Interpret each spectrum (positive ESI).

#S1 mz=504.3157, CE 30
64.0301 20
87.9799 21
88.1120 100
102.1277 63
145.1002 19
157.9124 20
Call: Low-mass fragments fit 102.1277 C6H16N+, 88.1120 C5H14N+. Retention time: 20.9 min.

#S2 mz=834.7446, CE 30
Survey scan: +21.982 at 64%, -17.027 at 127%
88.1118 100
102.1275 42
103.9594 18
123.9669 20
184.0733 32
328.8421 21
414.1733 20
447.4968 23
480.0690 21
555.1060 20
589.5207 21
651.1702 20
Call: Low-mass fragments fit 102.1275 C6H16N+, 88.1118 C5H14N+. Retention time: 19.8 min.

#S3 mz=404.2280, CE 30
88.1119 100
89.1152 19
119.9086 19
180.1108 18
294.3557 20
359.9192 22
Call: Low-mass fragments fit 88.1119 C5H14N+. The spectrum may be mixed. Retention time: 19.5 min.

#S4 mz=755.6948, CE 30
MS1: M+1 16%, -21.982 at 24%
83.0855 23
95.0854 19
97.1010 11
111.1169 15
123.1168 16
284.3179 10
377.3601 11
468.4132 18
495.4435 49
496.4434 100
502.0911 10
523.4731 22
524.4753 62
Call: Tentative composition C46H92NO6+. The selected precursor is its M+1 isotope peak. Retention time: 20.4 min.

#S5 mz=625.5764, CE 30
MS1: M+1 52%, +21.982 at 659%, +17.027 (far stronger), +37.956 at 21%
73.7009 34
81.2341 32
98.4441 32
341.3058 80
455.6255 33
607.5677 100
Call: Composition C39H77O5+; not identified further. Retention time: 19.2 min.

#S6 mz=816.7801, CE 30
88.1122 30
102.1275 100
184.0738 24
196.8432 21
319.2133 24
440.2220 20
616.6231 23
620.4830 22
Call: Low-mass fragments fit 102.1275 C6H16N+, 88.1122 C5H14N+. The spectrum may be mixed. Retention time: 20.5 min.

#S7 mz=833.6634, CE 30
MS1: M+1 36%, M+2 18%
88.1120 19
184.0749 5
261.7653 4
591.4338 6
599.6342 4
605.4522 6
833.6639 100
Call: Composition C52H90NaO6+; not identified further. This ion alone may not settle the call. Retention time: 20.2 min.

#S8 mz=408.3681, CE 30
70.9313 61
88.1115 100
89.0600 71
102.0484 62
195.1220 95 C8H19O5+
273.9255 57
335.0851 62
Call: Tentative composition C22H50NO5+. Estimated probability 0.57. Retention time: 20.8 min.

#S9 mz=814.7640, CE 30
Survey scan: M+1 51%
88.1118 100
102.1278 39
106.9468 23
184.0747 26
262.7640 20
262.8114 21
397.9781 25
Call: Low-mass fragments fit 102.1278 C6H16N+, 88.1118 C5H14N+. Retention time: 20.3 min.

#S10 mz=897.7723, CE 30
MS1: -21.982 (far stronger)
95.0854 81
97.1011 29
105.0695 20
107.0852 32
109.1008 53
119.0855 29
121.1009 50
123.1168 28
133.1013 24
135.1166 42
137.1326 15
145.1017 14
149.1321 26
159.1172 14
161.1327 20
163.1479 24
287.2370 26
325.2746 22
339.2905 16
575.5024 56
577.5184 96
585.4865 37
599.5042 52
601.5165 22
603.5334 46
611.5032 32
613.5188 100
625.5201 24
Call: Tentative composition C57H102NO6+. Retention time: 20.8 min.

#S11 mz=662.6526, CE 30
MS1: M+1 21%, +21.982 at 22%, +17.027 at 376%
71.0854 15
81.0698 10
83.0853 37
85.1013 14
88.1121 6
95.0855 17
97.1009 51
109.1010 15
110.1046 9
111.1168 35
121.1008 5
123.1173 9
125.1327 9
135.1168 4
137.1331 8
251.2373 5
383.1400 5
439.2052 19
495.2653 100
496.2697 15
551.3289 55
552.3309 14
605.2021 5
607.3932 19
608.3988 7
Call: Low-mass fragments fit 125.1327 C9H17+, 121.1008 C9H13+, 111.1168 C8H15+, 109.1010 C8H13+, 97.1009 C7H13+, 95.0855 C7H11+, 88.1121 C5H14N+, 85.1013 C6H13+, 83.0853 C6H11+, 81.0698 C6H9+, 71.0854 C5H11+. Retention time: 20.2 min.

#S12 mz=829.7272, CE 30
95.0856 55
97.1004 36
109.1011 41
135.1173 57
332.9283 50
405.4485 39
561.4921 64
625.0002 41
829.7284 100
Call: Tentative composition C53H97O6+. Retention time: 20.9 min.

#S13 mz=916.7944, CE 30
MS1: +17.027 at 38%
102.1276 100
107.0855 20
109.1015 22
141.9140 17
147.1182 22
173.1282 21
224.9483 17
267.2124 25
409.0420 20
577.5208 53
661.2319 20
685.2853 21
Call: Tentative composition C57H106NO7+. A better scan would help confirm this. Retention time: 20.4 min.

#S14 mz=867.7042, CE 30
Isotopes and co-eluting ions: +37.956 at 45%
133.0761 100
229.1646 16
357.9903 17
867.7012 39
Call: Tentative composition C53H96NaO7+. This ion alone may not settle the call. Some main peaks are unassigned, so the spectrum may be mixed. Retention time: 19.5 min.

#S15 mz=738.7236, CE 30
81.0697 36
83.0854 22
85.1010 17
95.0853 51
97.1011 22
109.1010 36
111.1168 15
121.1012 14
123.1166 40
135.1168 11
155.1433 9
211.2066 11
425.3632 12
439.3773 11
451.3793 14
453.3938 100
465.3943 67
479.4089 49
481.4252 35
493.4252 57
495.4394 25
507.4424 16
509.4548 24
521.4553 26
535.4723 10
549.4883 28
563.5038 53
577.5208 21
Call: Low-mass fragments fit 135.1168 C10H15+, 123.1166 C9H15+, 121.1012 C9H13+, 111.1168 C8H15+, 109.1010 C8H13+, 97.1011 C7H13+, 95.0853 C7H11+, 85.1010 C6H13+, 83.0854 C6H11+, 81.0697 C6H9+. The spectrum may be mixed. Retention time: 20.0 min.

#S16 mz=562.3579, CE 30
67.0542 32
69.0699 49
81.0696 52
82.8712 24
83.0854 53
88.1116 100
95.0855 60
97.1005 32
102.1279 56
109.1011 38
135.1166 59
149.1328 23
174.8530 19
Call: Candidate ion formulas, none certain: C28H52NO10+ (score 0.79, explains 84%). Assuming C28H52NO10+: main product ions: 149.1328 C11H17+, 135.1166 C10H15+, 109.1011 C8H13+, 97.1005 C7H13+, 95.0855 C7H11+, 83.0854 C6H11+, 81.0696 C6H9+, 69.0699 C5H9+, 67.0542 C5H7+. Retention time: 20.8 min.

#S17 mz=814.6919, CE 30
93.0698 9 C7H9+
95.0853 23 C7H11+
96.0888 6
107.0857 13 C8H11+
108.0887 5
109.1012 25 C8H13+
110.1046 6
119.0858 6 C9H11+
121.1013 11 C9H13+
123.1169 9 C9H15+
124.1199 5
133.1014 7 C10H13+
135.1173 8 C10H15+
136.1205 5
137.1332 5
147.1171 7 C11H15+
149.1322 18 C11H17+
161.1325 7 C12H17+
163.1485 8 C12H19+
175.1488 6
177.1649 4
184.0732 5
197.0806 100 C10H13O4+
197.1035 6
198.0840 41
199.0870 5
211.0978 4
237.1128 5
Call: Tentative composition C51H92NO6+. The call may need more than this one scan. Estimated probability 0.52. The spectrum may be mixed. Retention time: 19.4 min.

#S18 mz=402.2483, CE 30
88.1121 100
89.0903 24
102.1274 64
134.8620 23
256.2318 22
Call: Low-mass fragments fit 102.1274 C6H16N+, 88.1121 C5H14N+. Candidate ion formulas, none certain: C20H36NO7+ (score 0.29, explains 55%). Retention time: 20.9 min.

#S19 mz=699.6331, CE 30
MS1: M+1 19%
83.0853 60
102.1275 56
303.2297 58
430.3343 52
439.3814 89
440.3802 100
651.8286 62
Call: Tentative composition C42H84NO6+. The selected precursor is its M+1 isotope peak. Retention time: 19.4 min.

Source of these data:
Organism: Caenorhabditis elegans
Mass spectrometer: Thermo Orbitrap ID-X Tribrid
This injection: material: whole worms (day 1 adults); genotype: osm-8(dr170) ptr-23(dr180) double mutant; time: day 1 adult; method: positive mode lipidomics, C18; medium: NGM plates with OP50, 51 mM NaCl; sample source: C.Elegans tissue
Data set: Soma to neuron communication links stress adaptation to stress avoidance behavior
